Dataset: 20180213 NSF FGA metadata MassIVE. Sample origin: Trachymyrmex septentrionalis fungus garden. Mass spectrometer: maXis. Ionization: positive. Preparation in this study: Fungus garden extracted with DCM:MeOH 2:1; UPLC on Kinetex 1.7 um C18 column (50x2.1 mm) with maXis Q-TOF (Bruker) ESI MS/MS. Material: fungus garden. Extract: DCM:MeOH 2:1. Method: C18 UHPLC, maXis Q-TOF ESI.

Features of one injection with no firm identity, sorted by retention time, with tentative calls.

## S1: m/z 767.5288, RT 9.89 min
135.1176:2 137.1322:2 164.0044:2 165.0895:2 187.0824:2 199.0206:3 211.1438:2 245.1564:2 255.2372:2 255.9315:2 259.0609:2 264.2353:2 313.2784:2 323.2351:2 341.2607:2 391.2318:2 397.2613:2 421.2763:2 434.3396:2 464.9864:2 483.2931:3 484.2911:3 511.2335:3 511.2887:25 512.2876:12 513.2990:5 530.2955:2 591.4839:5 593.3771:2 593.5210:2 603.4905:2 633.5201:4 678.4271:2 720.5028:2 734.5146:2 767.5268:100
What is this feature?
Fragments with one fitting formula: 137.1322 C10H17+, 135.1176 C10H15+.

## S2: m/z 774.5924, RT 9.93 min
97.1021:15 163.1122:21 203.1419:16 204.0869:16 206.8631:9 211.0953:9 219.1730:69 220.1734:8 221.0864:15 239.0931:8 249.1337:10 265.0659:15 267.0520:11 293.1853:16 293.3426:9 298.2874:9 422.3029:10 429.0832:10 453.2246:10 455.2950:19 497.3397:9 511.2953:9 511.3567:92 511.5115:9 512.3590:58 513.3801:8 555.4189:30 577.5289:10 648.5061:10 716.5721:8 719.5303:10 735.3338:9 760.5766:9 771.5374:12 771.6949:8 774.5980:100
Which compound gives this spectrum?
Fragments with one fitting formula: 163.1122 C11H15O+, 97.1021 C7H13+.

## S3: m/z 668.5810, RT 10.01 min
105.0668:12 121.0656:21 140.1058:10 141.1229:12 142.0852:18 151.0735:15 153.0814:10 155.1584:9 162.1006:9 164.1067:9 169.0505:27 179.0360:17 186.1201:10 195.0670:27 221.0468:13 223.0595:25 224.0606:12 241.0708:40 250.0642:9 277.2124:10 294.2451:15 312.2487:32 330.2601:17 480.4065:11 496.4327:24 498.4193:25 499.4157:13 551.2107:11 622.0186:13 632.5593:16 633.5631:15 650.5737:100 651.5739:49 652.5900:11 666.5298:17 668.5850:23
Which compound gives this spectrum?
Ion formula probably C40H78NO6+.

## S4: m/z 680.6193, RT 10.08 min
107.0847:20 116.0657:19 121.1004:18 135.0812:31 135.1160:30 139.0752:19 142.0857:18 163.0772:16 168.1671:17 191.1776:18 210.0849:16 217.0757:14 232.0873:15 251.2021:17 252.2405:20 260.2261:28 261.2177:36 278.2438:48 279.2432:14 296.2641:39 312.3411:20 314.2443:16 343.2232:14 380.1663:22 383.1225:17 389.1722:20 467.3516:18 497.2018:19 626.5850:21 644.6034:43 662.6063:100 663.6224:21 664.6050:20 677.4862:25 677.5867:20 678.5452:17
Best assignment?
Ion formula probably C42H82NO5+. Much of the strong signal is not assigned to this ion.

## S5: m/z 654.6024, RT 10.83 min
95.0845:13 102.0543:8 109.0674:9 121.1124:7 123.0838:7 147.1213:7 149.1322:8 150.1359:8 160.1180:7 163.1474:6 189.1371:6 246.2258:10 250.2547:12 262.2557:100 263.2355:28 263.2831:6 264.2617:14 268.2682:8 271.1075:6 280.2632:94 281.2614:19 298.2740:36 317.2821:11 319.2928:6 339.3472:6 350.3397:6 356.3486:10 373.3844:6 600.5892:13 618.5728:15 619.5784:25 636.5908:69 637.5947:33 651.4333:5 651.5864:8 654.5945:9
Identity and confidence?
Ion formula C40H80NO5+; adduct and structure open. Estimated probability 0.98.
Peaks: 95.0845 C7H11+; 102.0543 C4H8NO2+; 149.1322 C11H17+; 163.1474 C12H19+; 263.2355 C18H31O+; 280.2632 C18H34NO+; 298.2740 C18H36NO2+; 317.2821 C22H37O+; 350.3397 C23H44NO+; 356.3486 C22H46NO2+; 600.5892 C37H78NO4+ (C3H2O lost); 636.5908 C40H78NO4+ (H2O lost); 654.5945 C40H80NO5+ precursor

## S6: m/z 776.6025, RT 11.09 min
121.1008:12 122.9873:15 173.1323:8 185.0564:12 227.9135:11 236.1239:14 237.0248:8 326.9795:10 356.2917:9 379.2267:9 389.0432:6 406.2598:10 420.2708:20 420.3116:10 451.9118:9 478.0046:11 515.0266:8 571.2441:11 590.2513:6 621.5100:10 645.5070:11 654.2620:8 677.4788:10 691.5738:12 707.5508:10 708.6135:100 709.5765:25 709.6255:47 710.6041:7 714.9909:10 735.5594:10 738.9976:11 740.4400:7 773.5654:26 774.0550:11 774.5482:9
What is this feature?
Fragments with one fitting formula: 173.1323 C13H17+, 121.1008 C9H13+.

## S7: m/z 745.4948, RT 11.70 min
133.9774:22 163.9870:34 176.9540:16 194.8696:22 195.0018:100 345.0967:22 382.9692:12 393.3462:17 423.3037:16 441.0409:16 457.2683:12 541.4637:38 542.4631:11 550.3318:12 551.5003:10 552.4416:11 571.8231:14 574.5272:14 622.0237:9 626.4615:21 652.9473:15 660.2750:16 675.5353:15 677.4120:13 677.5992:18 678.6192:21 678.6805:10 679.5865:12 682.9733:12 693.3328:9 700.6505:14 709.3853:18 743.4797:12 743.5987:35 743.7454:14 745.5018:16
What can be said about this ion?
Ion formula probably C38H75NaO10P+.
Peaks: 176.9540 C2H3NaO6P+; 195.0018 C3H9NaO6P+; 423.3037 C23H44NaO5+; 457.2683 C22H43NaO6P+; 541.4637 C36H61O3+; 745.5018 C38H75NaO10P+ precursor

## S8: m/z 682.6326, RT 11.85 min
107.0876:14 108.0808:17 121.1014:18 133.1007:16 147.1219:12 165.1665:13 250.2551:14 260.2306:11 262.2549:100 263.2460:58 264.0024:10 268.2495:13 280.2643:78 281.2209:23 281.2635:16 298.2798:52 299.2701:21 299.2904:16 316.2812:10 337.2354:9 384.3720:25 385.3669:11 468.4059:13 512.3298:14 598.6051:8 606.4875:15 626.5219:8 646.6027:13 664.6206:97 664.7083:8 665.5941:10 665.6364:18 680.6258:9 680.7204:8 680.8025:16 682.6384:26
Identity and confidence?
Ion formula C42H84NO5+; adduct and structure open.
